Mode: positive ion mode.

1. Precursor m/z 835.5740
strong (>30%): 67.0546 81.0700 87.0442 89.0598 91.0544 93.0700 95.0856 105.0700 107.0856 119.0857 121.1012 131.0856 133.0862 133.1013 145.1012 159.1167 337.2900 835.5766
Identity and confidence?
Low-mass fragments fit 159.1167 C12H15+, 145.1012 C11H13+, 131.0856 C10H11+, 121.1012 C9H13+, 119.0857 C9H11+, 107.0856 C8H11+, 105.0700 C8H9+, 95.0856 C7H11+, 93.0700 C7H9+, 91.0544 C7H7+, 89.0598 C4H9O2+, 87.0442 C4H7O2+, 81.0700 C6H9+, 67.0546 C5H7+. Possible markers: 91.0544 (benzyl or tropylium), 89.0598 (polyethylene glycol unit). Retention time: 7.4 min.

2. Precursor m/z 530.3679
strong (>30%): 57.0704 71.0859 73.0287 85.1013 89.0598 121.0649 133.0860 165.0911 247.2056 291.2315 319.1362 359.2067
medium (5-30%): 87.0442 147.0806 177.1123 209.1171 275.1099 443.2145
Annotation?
Tentatively CCCCCCCCc1ccc(OCCOCCOCCOCCOCCOCCOCC=O)cc1 or a related isomer (C28H48O8, [M+NH4]+). Retention time: 7.3 min.
Assigned peaks: m/z 57.0704 C4H9+; m/z 71.0859 C5H11+; m/z 73.0287 C3H5O2+; m/z 85.1013 C6H13+; m/z 87.0442 C4H7O2+; m/z 121.0649 C8H9O+; m/z 147.0806 C10H11O+; m/z 165.0911 C10H13O2+; m/z 209.1171 C12H17O3+; m/z 247.2056 C17H27O+; m/z 291.2315 C19H31O2+; m/z 359.2067 C18H31O7+

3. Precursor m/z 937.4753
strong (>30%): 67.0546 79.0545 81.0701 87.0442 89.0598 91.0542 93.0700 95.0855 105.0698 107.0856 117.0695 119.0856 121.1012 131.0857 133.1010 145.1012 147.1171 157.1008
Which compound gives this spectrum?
Low-mass fragments fit 157.1008 C12H13+, 147.1171 C11H15+, 145.1012 C11H13+, 131.0857 C10H11+, 121.1012 C9H13+, 119.0856 C9H11+, 117.0695 C9H9+, 107.0856 C8H11+, 105.0698 C8H9+, 95.0855 C7H11+, 93.0700 C7H9+, 91.0542 C7H7+, 89.0598 C4H9O2+, 87.0442 C4H7O2+, 81.0701 C6H9+, 79.0545 C6H7+, 67.0546 C5H7+. Possible markers: 91.0542 (benzyl or tropylium), 89.0598 (polyethylene glycol unit). Retention time: 7.4 min.

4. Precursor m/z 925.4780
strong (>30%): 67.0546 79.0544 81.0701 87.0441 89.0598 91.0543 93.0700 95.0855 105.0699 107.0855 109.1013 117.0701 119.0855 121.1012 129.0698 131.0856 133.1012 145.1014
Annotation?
Low-mass fragments fit 145.1014 C11H13+, 131.0856 C10H11+, 129.0698 C10H9+, 121.1012 C9H13+, 119.0855 C9H11+, 117.0701 C9H9+, 109.1013 C8H13+, 107.0855 C8H11+, 105.0699 C8H9+, 95.0855 C7H11+, 93.0700 C7H9+, 91.0543 C7H7+, 89.0598 C4H9O2+, 87.0441 C4H7O2+, 81.0701 C6H9+, 79.0544 C6H7+, 67.0546 C5H7+. Possible markers: 91.0543 (benzyl or tropylium), 89.0598 (polyethylene glycol unit). Retention time: 7.4 min.

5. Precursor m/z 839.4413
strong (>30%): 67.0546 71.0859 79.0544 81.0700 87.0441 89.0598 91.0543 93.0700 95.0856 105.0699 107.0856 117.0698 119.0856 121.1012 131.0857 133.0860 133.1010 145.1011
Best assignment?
Low-mass fragments fit 145.1011 C11H13+, 131.0857 C10H11+, 121.1012 C9H13+, 119.0856 C9H11+, 117.0698 C9H9+, 107.0856 C8H11+, 105.0699 C8H9+, 95.0856 C7H11+, 93.0700 C7H9+, 91.0543 C7H7+, 89.0598 C4H9O2+, 87.0441 C4H7O2+, 81.0700 C6H9+, 79.0544 C6H7+, 71.0859 C5H11+, 67.0546 C5H7+. Possible markers: 91.0543 (benzyl or tropylium), 89.0598 (polyethylene glycol unit). Retention time: 7.3 min.

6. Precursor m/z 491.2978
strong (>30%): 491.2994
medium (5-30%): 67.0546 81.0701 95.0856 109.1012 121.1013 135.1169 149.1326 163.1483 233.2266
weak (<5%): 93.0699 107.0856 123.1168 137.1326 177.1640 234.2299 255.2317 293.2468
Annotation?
Tentative composition C26H44NaO7+. This ion alone may not settle the call. Retention time: 7.4 min.
Assigned peaks: m/z 67.0546 C5H7+; m/z 81.0701 C6H9+; m/z 93.0699 C7H9+; m/z 95.0856 C7H11+; m/z 107.0856 C8H11+; m/z 109.1012 C8H13+; m/z 121.1013 C9H13+; m/z 123.1168 C9H15+; m/z 135.1169 C10H15+; m/z 137.1326 C10H17+; m/z 149.1326 C11H17+; m/z 163.1483 C12H19+; m/z 177.1640 C13H21+; m/z 233.2266 C17H29+; m/z 255.2317 C16H31O2+; m/z 293.2468 C19H33O2+; m/z 491.2994 C26H44NaO7+ precursor

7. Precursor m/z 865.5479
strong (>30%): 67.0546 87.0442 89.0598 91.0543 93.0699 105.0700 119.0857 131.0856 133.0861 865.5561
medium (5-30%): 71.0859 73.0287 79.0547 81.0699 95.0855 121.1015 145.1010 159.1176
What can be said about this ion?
Ion C42H82NaO16+, likely [M+Na]+ of C42H82O16; structure open. This ion alone may not settle the call. Retention time: 7.4 min.
Assigned peaks: m/z 67.0546 C5H7+; m/z 71.0859 C5H11+; m/z 73.0287 C3H5O2+; m/z 79.0547 C6H7+; m/z 81.0699 C6H9+; m/z 87.0442 C4H7O2+; m/z 89.0598 C4H9O2+; m/z 91.0543 C7H7+; m/z 93.0699 C7H9+; m/z 95.0855 C7H11+; m/z 105.0700 C8H9+; m/z 119.0857 C9H11+; m/z 121.1015 C9H13+; m/z 131.0856 C10H11+; m/z 145.1010 C11H13+; m/z 159.1176 C12H15+; m/z 865.5561 C42H82NaO16+ precursor

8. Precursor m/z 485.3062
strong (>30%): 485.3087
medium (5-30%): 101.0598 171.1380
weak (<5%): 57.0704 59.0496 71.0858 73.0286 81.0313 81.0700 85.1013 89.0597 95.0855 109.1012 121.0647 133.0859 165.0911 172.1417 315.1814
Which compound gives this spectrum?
Tentative composition C24H46NaO8+. A better scan would help confirm this. Retention time: 7.3 min.
Candidates for C24H46O8 [M+Na]+, with the chance of each: CCCCCCCCCCCCCC(=O)OCCOCCOCCOCCOCC(=O)O (in silico): 0.11; something else: 0.89
Assigned peaks: m/z 57.0704 C4H9+; m/z 59.0496 C3H7O+; m/z 71.0858 C5H11+; m/z 73.0286 C3H5O2+; m/z 81.0313 C3H6NaO+; m/z 81.0700 C6H9+; m/z 85.1013 C6H13+; m/z 89.0597 C4H9O2+; m/z 95.0855 C7H11+; m/z 101.0598 C5H9O2+; m/z 109.1012 C8H13+; m/z 121.0647 C8H9O+; m/z 165.0911 C10H13O2+; m/z 171.1380 C10H19O2+; m/z 315.1814 C16H27O6+; m/z 485.3087 C24H46NaO8+ precursor

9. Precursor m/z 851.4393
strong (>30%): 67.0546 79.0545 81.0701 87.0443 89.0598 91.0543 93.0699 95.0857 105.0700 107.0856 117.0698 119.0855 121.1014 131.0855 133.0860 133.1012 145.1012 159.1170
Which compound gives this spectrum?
Low-mass fragments fit 159.1170 C12H15+, 145.1012 C11H13+, 131.0855 C10H11+, 121.1014 C9H13+, 119.0855 C9H11+, 117.0698 C9H9+, 107.0856 C8H11+, 105.0700 C8H9+, 95.0857 C7H11+, 93.0699 C7H9+, 91.0543 C7H7+, 89.0598 C4H9O2+, 87.0443 C4H7O2+, 81.0701 C6H9+, 79.0545 C6H7+, 67.0546 C5H7+. Possible markers: 91.0543 (benzyl or tropylium), 89.0598 (polyethylene glycol unit). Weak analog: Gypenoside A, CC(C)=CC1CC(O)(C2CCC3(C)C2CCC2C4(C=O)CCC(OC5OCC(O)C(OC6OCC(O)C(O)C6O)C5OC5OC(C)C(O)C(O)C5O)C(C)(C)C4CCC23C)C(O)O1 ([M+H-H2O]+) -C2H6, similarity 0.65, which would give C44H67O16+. Retention time: 7.4 min.

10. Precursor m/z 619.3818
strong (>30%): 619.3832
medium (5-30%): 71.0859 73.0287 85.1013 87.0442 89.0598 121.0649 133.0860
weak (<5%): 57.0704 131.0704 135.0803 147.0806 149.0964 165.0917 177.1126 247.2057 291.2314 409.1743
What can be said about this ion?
Low-mass fragments fit 165.0917 C10H13O2+, 149.0964 C10H13O+, 135.0803 C9H11O+, 131.0704 C6H11O3+, 121.0649 C8H9O+, 89.0598 C4H9O2+, 87.0442 C4H7O2+, 85.1013 C6H13+, 73.0287 C3H5O2+, 71.0859 C5H11+, 57.0704 C4H9+. Possible markers: 89.0598 (polyethylene glycol unit). Formula candidates: C35H55O9+ (97% of fragment height). Retention time: 7.4 min.

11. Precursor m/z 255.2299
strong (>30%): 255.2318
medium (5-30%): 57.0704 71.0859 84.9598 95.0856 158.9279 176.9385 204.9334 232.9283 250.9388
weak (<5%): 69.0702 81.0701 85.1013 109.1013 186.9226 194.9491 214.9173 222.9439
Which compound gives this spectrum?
Unassigned. Retention time: 7.3 min.

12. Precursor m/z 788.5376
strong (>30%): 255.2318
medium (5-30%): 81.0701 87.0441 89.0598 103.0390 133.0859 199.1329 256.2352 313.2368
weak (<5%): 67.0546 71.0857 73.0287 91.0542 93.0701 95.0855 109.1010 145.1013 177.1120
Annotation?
Ion C38H78NO15+, likely [M+NH4]+ of C38H74O15; structure open. Retention time: 7.3 min.
Candidates for C38H74O15 [M+NH4]+, with the chance of each: CCCCCCCCCCCCCC(=O)OCCOCCOCCOCCOCCOCCOCCOCCOCCOCCOCCOCC(=O)O (in silico): 0.19; something else: 0.81
Assigned peaks: m/z 67.0546 C5H7+; m/z 73.0287 C3H5O2+; m/z 81.0701 C6H9+; m/z 87.0441 C4H7O2+; m/z 89.0598 C4H9O2+; m/z 103.0390 C4H7O3+; m/z 199.1329 C11H19O3+; m/z 255.2318 C16H31O2+; m/z 313.2368 C18H33O4+

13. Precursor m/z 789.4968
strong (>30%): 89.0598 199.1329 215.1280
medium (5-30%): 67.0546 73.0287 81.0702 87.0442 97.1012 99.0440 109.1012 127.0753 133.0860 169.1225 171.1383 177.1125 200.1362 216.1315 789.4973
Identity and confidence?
Tentative composition C39H74NaO14+. This ion alone may not settle the call. Retention time: 7.4 min.
Assigned peaks: m/z 67.0546 C5H7+; m/z 73.0287 C3H5O2+; m/z 81.0702 C6H9+; m/z 87.0442 C4H7O2+; m/z 89.0598 C4H9O2+; m/z 97.1012 C7H13+; m/z 99.0440 C5H7O2+; m/z 109.1012 C8H13+; m/z 127.0753 C7H11O2+; m/z 169.1225 C10H17O2+; m/z 171.1383 C10H19O2+; m/z 177.1125 C8H17O4+; m/z 199.1329 C11H19O3+; m/z 215.1280 C11H19O4+; m/z 789.4973 C39H74NaO14+ precursor

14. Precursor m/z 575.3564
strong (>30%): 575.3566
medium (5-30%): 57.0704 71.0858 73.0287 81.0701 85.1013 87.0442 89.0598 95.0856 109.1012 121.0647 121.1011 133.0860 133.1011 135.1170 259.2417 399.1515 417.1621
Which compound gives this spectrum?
Low-mass fragments fit 135.1170 C10H15+, 121.1011 C9H13+, 121.0647 C8H9O+, 109.1012 C8H13+, 95.0856 C7H11+, 89.0598 C4H9O2+, 87.0442 C4H7O2+, 85.1013 C6H13+, 81.0701 C6H9+, 73.0287 C3H5O2+, 71.0858 C5H11+, 57.0704 C4H9+. Possible markers: 89.0598 (polyethylene glycol unit). Formula candidates: C33H51O8+ (88% of fragment height); C31H52NaO8+ (88% of fragment height); C28H56KO9+ (88% of fragment height). Retention time: 7.4 min.

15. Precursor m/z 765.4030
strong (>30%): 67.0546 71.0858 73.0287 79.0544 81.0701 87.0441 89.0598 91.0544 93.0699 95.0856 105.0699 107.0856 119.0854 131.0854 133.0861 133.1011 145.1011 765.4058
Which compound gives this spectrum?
Low-mass fragments fit 145.1011 C11H13+, 131.0854 C10H11+, 119.0854 C9H11+, 107.0856 C8H11+, 105.0699 C8H9+, 95.0856 C7H11+, 93.0699 C7H9+, 91.0544 C7H7+, 89.0598 C4H9O2+, 87.0441 C4H7O2+, 81.0701 C6H9+, 79.0544 C6H7+, 73.0287 C3H5O2+, 71.0858 C5H11+, 67.0546 C5H7+. Possible markers: 91.0544 (benzyl or tropylium), 89.0598 (polyethylene glycol unit). Retention time: 7.4 min.

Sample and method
Species: Homo sapiens
Instrument: Q Exactive
Study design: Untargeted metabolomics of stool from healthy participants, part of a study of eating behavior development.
Sample: extract: ethanol-water (9:1); material: stool; method: C18 RP-UHPLC, Q Exactive, positive mode; clinical group: healthy
Title: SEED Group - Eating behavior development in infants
Keywords: Metabolomics
MassIVE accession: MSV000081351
